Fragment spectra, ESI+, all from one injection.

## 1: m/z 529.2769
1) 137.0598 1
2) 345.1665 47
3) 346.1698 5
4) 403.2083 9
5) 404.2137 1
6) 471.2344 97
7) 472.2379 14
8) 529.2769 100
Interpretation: Ion C28H42NaO8+, likely [M+Na]+ of C28H42O8; structure open. It comes off at 282 s.
Peak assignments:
  345.1665 = C18H26NaO5+ (C10H16O3 lost)
  403.2083 = C21H32NaO6+ (C7H10O2 lost)
  471.2344 = C25H36NaO7+ (C3H6O lost)
  529.2769 = C28H42NaO8+ precursor

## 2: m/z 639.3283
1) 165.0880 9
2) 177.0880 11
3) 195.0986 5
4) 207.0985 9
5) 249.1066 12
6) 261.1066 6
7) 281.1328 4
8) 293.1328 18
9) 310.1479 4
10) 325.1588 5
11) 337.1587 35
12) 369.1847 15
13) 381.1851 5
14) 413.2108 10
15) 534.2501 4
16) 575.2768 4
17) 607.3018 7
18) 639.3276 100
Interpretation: Losses from the precursor: CH4O to 607.3018. It comes off at 283 s.

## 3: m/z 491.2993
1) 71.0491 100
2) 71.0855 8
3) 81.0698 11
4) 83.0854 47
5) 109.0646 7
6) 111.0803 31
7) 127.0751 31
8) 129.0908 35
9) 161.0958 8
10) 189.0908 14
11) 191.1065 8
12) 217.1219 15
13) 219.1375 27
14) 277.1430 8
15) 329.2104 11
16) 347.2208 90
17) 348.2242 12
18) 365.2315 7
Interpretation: Best ion formula, uncertain: C28H43O7+. It comes off at 284 s.
Peak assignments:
  71.0491 = C4H7O+
  71.0855 = C5H11+
  81.0698 = C6H9+
  83.0854 = C6H11+
  109.0646 = C7H9O+
  111.0803 = C7H11O+
  127.0751 = C7H11O2+
  129.0908 = C7H13O2+
  161.0958 = C11H13O+
  189.0908 = C12H13O2+
  191.1065 = C12H15O2+
  217.1219 = C14H17O2+
  219.1375 = C14H19O2+
  277.1430 = C16H21O4+
  329.2104 = C21H29O3+ (C7H14O4 lost)
  347.2208 = C21H31O4+ (C7H12O3 lost)
  365.2315 = C21H33O5+ (C7H10O2 lost)

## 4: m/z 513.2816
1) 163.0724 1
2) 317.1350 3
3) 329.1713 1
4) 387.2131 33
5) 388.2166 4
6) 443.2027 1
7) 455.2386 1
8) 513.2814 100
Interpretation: Ion C28H42NaO7+, likely [M+Na]+ of C28H42O7; structure open. It comes off at 284 s.
Peak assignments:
  317.1350 = C16H22NaO5+ (C12H20O2 lost)
  387.2131 = C21H32NaO5+ (C7H10O2 lost)
  513.2814 = C28H42NaO7+ precursor

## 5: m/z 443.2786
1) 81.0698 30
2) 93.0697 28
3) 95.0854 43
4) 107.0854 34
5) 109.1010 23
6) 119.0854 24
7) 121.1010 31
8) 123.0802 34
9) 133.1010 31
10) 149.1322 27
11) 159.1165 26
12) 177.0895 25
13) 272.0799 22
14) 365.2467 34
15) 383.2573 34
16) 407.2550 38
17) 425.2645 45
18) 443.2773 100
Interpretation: Composition C27H39O5+; not identified further. It comes off at 285 s.
Peak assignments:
  81.0698 = C6H9+
  93.0697 = C7H9+
  95.0854 = C7H11+
  107.0854 = C8H11+
  109.1010 = C8H13+
  119.0854 = C9H11+
  121.1010 = C9H13+
  123.0802 = C8H11O+
  133.1010 = C10H13+
  149.1322 = C11H17+
  159.1165 = C12H15+
  365.2467 = C25H33O2+ (C2H6O3 lost)
  383.2573 = C25H35O3+ (C2H4O2 lost)
  443.2773 = C27H39O5+ precursor

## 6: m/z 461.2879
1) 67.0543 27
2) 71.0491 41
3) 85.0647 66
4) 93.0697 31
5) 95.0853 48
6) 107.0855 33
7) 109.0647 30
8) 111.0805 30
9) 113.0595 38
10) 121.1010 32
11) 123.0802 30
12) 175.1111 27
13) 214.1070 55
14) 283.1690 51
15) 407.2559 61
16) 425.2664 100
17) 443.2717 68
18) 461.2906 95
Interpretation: Best ion formula, uncertain: C27H41O6+. It comes off at 286 s.
Peak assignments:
  67.0543 = C5H7+
  71.0491 = C4H7O+
  85.0647 = C5H9O+
  93.0697 = C7H9+
  95.0853 = C7H11+
  107.0855 = C8H11+
  109.0647 = C7H9O+
  111.0805 = C7H11O+
  113.0595 = C6H9O2+
  121.1010 = C9H13+
  123.0802 = C8H11O+
  175.1111 = C12H15O+
  283.1690 = C19H23O2+ (C8H18O4 lost)
  425.2664 = C27H37O4+ (2 H2O lost)
  461.2906 = C27H41O6+ precursor

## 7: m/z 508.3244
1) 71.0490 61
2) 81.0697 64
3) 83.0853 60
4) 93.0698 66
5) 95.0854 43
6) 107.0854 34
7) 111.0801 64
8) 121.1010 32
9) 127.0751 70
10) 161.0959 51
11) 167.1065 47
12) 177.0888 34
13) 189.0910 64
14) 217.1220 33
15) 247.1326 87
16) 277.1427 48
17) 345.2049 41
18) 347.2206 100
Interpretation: Best ion formula, uncertain: C28H46NO7+. It comes off at 287 s.
Peak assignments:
  71.0490 = C4H7O+
  81.0697 = C6H9+
  83.0853 = C6H11+
  93.0698 = C7H9+
  95.0854 = C7H11+
  107.0854 = C8H11+
  111.0801 = C7H11O+
  121.1010 = C9H13+
  127.0751 = C7H11O2+
  161.0959 = C11H13O+
  167.1065 = C10H15O2+
  189.0910 = C12H13O2+
  217.1220 = C14H17O2+
  247.1326 = C15H19O3+
  277.1427 = C16H21O4+
  345.2049 = C21H29O4+ (C7H17NO3 lost)
  347.2206 = C21H31O4+ (C7H15NO3 lost)

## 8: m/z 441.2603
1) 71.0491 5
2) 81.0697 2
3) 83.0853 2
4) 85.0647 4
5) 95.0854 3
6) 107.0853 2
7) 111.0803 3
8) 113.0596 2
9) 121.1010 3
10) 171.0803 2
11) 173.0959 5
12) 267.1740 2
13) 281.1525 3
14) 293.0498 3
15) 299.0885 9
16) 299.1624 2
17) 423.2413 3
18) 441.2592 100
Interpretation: Ion C25H38NaO5+, likely [M+Na]+ of C25H38O5; structure open. This scan alone may not settle the call. It comes off at 288 s.
Peak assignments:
  71.0491 = C4H7O+
  81.0697 = C6H9+
  83.0853 = C6H11+
  85.0647 = C5H9O+
  95.0854 = C7H11+
  107.0853 = C8H11+
  111.0803 = C7H11O+
  113.0596 = C6H9O2+
  121.1010 = C9H13+
  171.0803 = C12H11O+
  173.0959 = C12H13O+
  267.1740 = C19H23O+ (C6H15NaO4 lost)
  299.0885 = C15H16NaO5+ (C10H22 lost)
  299.1624 = C17H24NaO3+ (C8H14O2 lost)
  441.2592 = C25H38NaO5+ precursor

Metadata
Sample origin: Alternaria
Instrument: Q Exactive
Material: fungal culture extract
Time: 3 weeks
Extract: ethyl acetate
Method: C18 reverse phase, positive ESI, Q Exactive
Dataset: Chemical and Genetic Fungal Diversity
Keywords: LCMS, ALTERNARIA
